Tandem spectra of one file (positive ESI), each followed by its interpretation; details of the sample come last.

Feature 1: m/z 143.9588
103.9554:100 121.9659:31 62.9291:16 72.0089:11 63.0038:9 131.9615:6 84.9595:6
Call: Reads as inorganic or metal-containing ion. Estimated probability 0.80. Observed at 858 s.

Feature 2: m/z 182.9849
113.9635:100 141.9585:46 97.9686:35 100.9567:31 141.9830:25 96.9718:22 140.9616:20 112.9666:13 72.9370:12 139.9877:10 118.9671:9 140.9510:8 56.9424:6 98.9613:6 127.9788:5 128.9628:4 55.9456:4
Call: Reads as inorganic or metal-containing ion. Estimated probability 0.65. Observed at 859 s.

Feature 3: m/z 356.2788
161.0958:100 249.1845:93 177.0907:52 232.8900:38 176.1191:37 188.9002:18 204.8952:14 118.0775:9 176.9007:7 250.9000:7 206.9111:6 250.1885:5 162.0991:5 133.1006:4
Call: Tentative formulas, best first: C20H38NO4+ 0.26. Observed at 860 s.

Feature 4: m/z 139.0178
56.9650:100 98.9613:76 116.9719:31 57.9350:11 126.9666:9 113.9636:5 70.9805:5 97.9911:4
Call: Reads as inorganic or metal-containing ion. Estimated probability 0.80. Observed at 860 s.

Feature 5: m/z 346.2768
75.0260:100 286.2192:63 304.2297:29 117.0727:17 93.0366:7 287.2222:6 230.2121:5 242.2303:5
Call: Tentative formulas, best first: C19H40NO2S+ 0.82. If right, neutral C19H39NO2S, [M+H]+. Assuming C19H40NO2S+: main product ions: 304.2297 C16H34NO2S+, 286.2192 C16H32NOS+, 230.2121 C13H28NO2+, 117.0727 C6H13S+, 93.0366 C3H9OS+, 75.0260 C3H7S+. Precursor loses C3H6 to 304.2297. Observed at 860 s.

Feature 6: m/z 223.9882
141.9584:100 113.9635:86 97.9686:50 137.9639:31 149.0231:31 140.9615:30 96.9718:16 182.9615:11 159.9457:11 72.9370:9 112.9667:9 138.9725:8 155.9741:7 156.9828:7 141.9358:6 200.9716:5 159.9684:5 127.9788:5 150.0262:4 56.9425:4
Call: Reads as inorganic or metal-containing ion. Estimated probability 0.80. Observed at 861 s.

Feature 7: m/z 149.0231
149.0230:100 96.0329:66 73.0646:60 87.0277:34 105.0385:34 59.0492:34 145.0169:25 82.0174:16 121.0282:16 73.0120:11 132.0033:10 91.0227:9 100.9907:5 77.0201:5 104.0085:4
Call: Best ion formula, uncertain: C8H5O3+. This scan alone may not settle the call. Much of the strong signal is not assigned to this ion. Observed at 864 s.

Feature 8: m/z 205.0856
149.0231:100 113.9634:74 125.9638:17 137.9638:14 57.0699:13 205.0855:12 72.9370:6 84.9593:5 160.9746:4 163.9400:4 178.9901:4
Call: Tentatively Monobutyl phthalate, CCCCOC(=O)c1ccccc1C(=O)O or a related isomer (C12H14O4, [M+H-H2O]+). Estimated probability 0.65. Observed at 865 s.
Chance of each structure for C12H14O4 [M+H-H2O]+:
- Monobutyl phthalate, CCCCOC(=O)c1ccccc1C(=O)O (0.26)
- none of these (0.74)
Assigned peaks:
- 205.0855 = C12H13O3+ (precursor)
- 149.0231 = C8H5O3+ (loss of C4H8)
- 57.0699 = C4H9+ (loss of C8H4O3)

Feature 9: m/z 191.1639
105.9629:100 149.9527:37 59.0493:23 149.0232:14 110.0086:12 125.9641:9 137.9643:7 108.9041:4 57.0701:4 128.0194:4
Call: Best ion formula, uncertain: C10H23O3+. This scan alone may not settle the call. Much of the strong signal is not assigned to this ion. Observed at 865 s.

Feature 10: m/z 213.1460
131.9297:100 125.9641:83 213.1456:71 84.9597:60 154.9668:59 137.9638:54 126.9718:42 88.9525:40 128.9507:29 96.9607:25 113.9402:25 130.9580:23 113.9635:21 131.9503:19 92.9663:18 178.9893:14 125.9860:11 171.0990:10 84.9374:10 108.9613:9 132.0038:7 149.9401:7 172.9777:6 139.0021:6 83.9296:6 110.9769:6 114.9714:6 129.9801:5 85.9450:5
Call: Reads as inorganic or metal-containing ion. Estimated probability 0.80. Observed at 865 s.

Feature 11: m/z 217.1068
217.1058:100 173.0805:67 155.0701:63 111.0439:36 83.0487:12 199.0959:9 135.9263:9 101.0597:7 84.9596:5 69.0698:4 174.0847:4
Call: [M+H]+ of C10H16O5; best candidate, uncertain: Lactone G (AA-DEG), O=C1CCCCC(=O)OCCOCCO1. Estimated probability 0.61. Observed at 866 s.
Chance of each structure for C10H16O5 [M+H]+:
- Lactone G (AA-DEG), O=C1CCCCC(=O)OCCOCCO1 (0.61)
- none of these (0.39)
Assigned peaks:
- 217.1058 = C10H17O5+ (precursor)
- 199.0959 = C10H15O4+ (loss of H2O)
- 173.0805 = C8H13O4+ (loss of C2H4O)
- 155.0701 = C8H11O3+ (loss of C2H6O2)
- 111.0439 = C6H7O2+ (loss of C4H10O3)
- 101.0597 = C5H9O2+ (loss of C5H8O3)
- 83.0487 = C5H7O+ (loss of C5H10O4)
- 69.0698 = C5H9+ (loss of C5H8O5)

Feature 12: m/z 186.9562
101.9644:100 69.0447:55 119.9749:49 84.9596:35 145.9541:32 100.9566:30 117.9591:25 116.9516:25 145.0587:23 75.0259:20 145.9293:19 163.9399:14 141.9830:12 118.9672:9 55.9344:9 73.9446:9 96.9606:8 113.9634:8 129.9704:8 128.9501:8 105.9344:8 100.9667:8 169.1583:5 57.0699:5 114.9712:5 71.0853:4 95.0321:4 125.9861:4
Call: Reads as inorganic or metal-containing ion. Estimated probability 0.80. Observed at 866 s.

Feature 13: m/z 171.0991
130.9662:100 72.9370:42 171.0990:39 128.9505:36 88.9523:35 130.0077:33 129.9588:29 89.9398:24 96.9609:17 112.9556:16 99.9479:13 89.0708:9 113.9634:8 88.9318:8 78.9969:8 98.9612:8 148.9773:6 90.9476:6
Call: Ion formula C7H16NaO3+; adduct and structure open. This ion alone may not settle the call. Much of the strong signal is not assigned to this ion. Observed at 866 s.

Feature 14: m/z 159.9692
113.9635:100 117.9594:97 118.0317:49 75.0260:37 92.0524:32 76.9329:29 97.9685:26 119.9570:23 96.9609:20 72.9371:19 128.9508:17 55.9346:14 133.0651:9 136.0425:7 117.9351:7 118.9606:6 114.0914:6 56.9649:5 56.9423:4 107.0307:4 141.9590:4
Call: Reads as inorganic or metal-containing ion. Estimated probability 0.80. Observed at 867 s.

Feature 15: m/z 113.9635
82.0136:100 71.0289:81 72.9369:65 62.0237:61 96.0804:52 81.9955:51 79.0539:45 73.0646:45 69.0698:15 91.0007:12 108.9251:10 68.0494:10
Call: Unknown. Observed at 867 s.

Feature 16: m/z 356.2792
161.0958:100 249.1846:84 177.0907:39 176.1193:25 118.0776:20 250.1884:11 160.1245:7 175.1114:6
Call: [M+NH4]+ of C20H34O4; best candidate, uncertain: 1,4-bis(2-tert-butylperoxypropan-2-yl)benzene, CC(C)(C)OOC(C)(C)c1ccc(C(C)(C)OOC(C)(C)C)cc1. Estimated probability 0.57. Observed at 870 s.
Chance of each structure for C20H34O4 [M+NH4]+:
- 1,4-bis(2-tert-butylperoxypropan-2-yl)benzene, CC(C)(C)OOC(C)(C)c1ccc(C(C)(C)OOC(C)(C)C)cc1 (0.57)
- none of these (0.43)
Assigned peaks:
- 177.0907 = C11H13O2+ (loss of C9H25NO2)
- 176.1193 = C12H16O+•
- 175.1114 = C12H15O+ (loss of C8H23NO3)
- 161.0958 = C11H13O+ (loss of C9H25NO3)
- 118.0776 = C9H10+•

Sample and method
Organisms in the study include: Aspergillaceae sp., Meruliaceae sp.
MS platform: Q Exactive Plus
Method: reverse phase LC-MS/MS, Q Exactive Plus
Extract: ethanol swab extract
Material: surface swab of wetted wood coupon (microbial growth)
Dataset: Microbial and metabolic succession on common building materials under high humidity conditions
Tags: metabolomics, built environment, wood
Accession: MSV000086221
